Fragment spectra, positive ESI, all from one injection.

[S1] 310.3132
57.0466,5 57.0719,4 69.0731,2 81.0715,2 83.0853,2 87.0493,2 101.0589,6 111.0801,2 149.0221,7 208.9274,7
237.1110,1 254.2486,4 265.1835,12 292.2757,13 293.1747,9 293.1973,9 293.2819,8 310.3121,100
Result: Tentative composition C20H40NO+. A better scan would help confirm this. It comes off at 3.7 min.

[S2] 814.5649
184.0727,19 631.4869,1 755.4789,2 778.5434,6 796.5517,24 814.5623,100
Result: Tentative composition C44H81NO10P+. Likely class: Glycerophospholipids. Estimated probability 0.83. It comes off at 3.8 min.
Assigned peaks: m/z 184.0727 C5H15NO4P+; m/z 631.4869 C39H68O4P+; m/z 796.5517 C44H79NO9P+ loss of H2O; m/z 814.5623 precursor

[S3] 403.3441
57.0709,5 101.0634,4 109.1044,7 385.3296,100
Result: Likely formula C23H46O5 ([M+H]+, ion C23H47O5+). A better scan would help confirm this. Estimated probability 0.90. It comes off at 3.5 min.
Ranked candidates for C23H46O5 [M+H]+: [3-hydroxy-2,2-bis(hydroxymethyl)propyl] octadecanoate, CCCCCCCCCCCCCCCCCC(=O)OCC(CO)(CO)CO: 0.13; CC(CCC(C(=O)OCC(CO)(CO)CO)C(C)CC(C)(C)C)CC(C)(C)C: 0.03; none of these: 0.84
Assigned peaks: m/z 57.0709 C4H9+; m/z 385.3296 C23H45O4+ loss of H2O

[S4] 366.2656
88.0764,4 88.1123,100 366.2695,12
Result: Tentative composition C21H36NO4+. Estimated probability 0.85. It comes off at 3.6 min.
Assigned peaks: m/z 88.0764 C4H10NO+; m/z 88.1123 C5H14N+

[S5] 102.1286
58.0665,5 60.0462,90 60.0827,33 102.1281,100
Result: Tentative composition C6H16N+. It comes off at 3.6 min.

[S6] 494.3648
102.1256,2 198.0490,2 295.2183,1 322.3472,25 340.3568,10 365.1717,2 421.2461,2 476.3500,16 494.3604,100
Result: Probably LPE O-20:1, C25H52NO6P, as [M+H]+. Estimated probability 0.88. It comes off at 3.9 min.
Assigned peaks: m/z 322.3472 C22H44N+; m/z 340.3568 C22H46NO+; m/z 476.3500 C25H51NO5P+ loss of H2O; m/z 494.3604 precursor

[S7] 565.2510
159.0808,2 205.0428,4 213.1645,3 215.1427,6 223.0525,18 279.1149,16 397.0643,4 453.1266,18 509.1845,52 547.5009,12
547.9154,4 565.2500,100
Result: Tentative composition C29H43O7P2+. Estimated probability 0.58. It comes off at 3.5 min.
Assigned peaks: m/z 159.0808 C11H11O+; m/z 213.1645 C16H21+; m/z 215.1427 C15H19O+; m/z 223.0525 C11H12O3P+; m/z 279.1149 C15H20O3P+; m/z 509.1845 C25H35O7P2+ loss of C4H8; m/z 565.2500 precursor

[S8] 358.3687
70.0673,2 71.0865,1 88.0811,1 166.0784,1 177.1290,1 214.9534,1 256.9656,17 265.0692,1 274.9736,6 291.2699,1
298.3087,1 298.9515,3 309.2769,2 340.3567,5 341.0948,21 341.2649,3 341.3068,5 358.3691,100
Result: Tentative composition C22H48NO2+. It comes off at 3.6 min.

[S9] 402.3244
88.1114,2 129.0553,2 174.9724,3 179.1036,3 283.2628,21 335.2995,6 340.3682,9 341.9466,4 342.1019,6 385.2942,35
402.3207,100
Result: Tentative composition C22H44NO5+. Estimated probability 0.69. It comes off at 4.0 min.
Assigned peaks: m/z 88.1114 C5H14N+; m/z 129.0553 C6H9O3+; m/z 283.2628 C18H35O2+; m/z 385.2942 C22H41O5+ loss of NH3; m/z 402.3207 precursor

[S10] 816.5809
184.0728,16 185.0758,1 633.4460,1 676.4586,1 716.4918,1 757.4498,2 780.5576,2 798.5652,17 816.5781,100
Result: Mass differences fit H2O to 798.5652, 2 H2O to 780.5576. It comes off at 3.8 min.

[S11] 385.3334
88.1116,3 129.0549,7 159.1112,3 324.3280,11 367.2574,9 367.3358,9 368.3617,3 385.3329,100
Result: Tentative composition C23H45O4+. Another ion of the same compound would help confirm this. It comes off at 3.5 min.

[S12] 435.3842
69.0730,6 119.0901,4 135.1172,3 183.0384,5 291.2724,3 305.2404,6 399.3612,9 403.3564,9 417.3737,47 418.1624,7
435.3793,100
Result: Mass differences fit H2O to 417.3737, CH4O to 403.3564, 2 H2O to 399.3612. Candidate ion formulas, none certain: C28H51O3+, score 0.94. Top candidate: [M+H]+ of C28H50O3. Assuming C28H51O3+: fragments: 417.3737 C28H49O2+, 403.3564 C27H47O2+, 399.3612 C28H47O+, 135.1172 C10H15+. It comes off at 4.0 min.

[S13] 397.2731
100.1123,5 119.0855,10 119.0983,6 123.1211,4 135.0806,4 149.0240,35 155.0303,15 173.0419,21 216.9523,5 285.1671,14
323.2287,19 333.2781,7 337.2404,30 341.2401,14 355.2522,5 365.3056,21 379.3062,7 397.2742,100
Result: Ion formula C21H42KO4+; adduct and structure open. Another ion of the same compound would help confirm this. It comes off at 3.7 min.

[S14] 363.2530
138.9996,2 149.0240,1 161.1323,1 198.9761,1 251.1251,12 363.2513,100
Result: Likely formula C20H36O4 ([M+Na]+, ion C20H36NaO4+). Likely class: Fatty Acyls. Estimated probability 0.77. It comes off at 3.5 min.
Ranked candidates for C20H36O4 [M+Na]+: Bis(2-ethylhexyl), CCCCC(CC)COC(=O)C=CC(=O)OCC(CC)CCCC: 0.30; dioctan-2-yl (Z)-but-2-enedioate, CCCCCCC(C)OC(=O)C=CC(=O)OC(C)CCCCCC: 0.12; 2-Butenedioic acid (2Z)-, dioctyl ester, CCCCCCCCOC(=O)C=CC(=O)OCCCCCCCC: 0.09; bis(3-methylheptyl) but-2-enedioate, CCCCC(C)CCOC(=O)C=CC(=O)OCCC(C)CCCC: 0.06; none of these: 0.43
Assigned peaks: m/z 138.9996 C4H4NaO4+; m/z 161.1323 C12H17+; m/z 251.1251 C12H20NaO4+; m/z 363.2513 precursor

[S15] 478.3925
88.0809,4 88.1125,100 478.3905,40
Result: Tentative composition C29H52NO4+. A better scan would help confirm this. Estimated probability 0.86. It comes off at 3.9 min.
Assigned peaks: m/z 88.1125 C5H14N+; m/z 478.3905 precursor

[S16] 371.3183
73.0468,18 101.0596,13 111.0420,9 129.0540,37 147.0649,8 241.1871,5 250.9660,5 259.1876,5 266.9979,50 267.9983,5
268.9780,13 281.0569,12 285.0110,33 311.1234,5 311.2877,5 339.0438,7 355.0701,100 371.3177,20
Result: Ion formula C22H43O4+; adduct and structure open. A better scan would help confirm this. Some main peaks are unassigned, so the spectrum may be mixed. It comes off at 4.0 min.

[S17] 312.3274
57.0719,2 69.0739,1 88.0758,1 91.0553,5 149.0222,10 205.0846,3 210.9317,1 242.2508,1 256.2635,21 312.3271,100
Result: Tentative composition C20H42NO+. Estimated probability 0.79. It comes off at 3.7 min.
Assigned peaks: m/z 88.0758 C4H10NO+; m/z 256.2635 C16H34NO+ loss of C4H8; m/z 312.3271 precursor

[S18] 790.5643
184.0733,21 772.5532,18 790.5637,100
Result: Tentative composition C42H81NO10P+. Likely class: Glycerophospholipids. Estimated probability 0.90. It comes off at 3.6 min.
Assigned peaks: m/z 184.0733 C5H15NO4P+; m/z 772.5532 C42H79NO9P+ loss of H2O; m/z 790.5637 precursor

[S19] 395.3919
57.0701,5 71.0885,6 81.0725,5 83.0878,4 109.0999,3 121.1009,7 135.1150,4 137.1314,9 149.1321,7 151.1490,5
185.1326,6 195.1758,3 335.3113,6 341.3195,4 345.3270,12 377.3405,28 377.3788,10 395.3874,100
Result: Ion formula C26H51O2+; adduct and structure open. A better scan would help confirm this. It comes off at 3.7 min.

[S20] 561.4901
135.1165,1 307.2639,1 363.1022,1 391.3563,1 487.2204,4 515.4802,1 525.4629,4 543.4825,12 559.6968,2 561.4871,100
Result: Tentative composition C36H65O4+. It comes off at 3.6 min.

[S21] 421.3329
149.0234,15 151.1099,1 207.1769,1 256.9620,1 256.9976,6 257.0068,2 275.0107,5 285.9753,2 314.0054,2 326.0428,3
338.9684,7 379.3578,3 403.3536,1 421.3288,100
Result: Tentative composition C26H45O4+. It comes off at 3.9 min.

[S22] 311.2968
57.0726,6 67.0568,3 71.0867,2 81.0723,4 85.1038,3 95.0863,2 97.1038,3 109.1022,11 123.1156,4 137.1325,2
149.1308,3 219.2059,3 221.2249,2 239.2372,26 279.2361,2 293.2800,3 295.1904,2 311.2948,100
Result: Ion formula C20H39O2+; adduct and structure open. A better scan would help confirm this. Estimated probability 0.92. It comes off at 4.0 min.
Ranked candidates for C20H40O3 [M+H-H2O]+: 3-hydroxybutyl hexadecanoate, CCCCCCCCCCCCCCCC(=O)OCCC(C)O: 0.06; 2-hydroxybutyl hexadecanoate, CCCCCCCCCCCCCCCC(=O)OCC(O)CC: 0.05; none of these: 0.89
Assigned peaks: m/z 95.0863 C7H11+; m/z 109.1022 C8H13+; m/z 137.1325 C10H17+; m/z 239.2372 C16H31O+ loss of C4H8O; m/z 311.2948 precursor

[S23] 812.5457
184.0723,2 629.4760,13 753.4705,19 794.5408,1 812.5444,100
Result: Tentative composition C42H80NNaO10P+. Likely class: Glycerophospholipids. Another ion of the same compound would help confirm this. Estimated probability 0.86. It comes off at 3.7 min.
Assigned peaks: m/z 753.4705 C39H71NaO10P+ loss of C3H9N; m/z 812.5444 precursor

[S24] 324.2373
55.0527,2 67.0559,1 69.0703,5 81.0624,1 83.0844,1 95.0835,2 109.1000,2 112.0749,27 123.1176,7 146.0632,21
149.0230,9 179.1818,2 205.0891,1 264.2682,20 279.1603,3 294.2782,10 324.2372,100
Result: Candidate ion formulas, none certain: C19H34NOS+, score 0.75. Top candidate: [M+H]+ of C19H33NOS. Assuming C19H34NOS+: main product ions: 264.2682 C18H34N+, 146.0632 C6H12NOS+, 123.1176 C9H15+, 112.0749 C6H10NO+, 69.0703 C5H9+. It comes off at 3.5 min.

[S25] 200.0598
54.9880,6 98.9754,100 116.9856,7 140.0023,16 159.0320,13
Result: Likely calcium adduct ion: CaC7H14NO3+. Estimated probability 0.58. It comes off at 3.9 min.

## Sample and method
Run type: pooled QC
Data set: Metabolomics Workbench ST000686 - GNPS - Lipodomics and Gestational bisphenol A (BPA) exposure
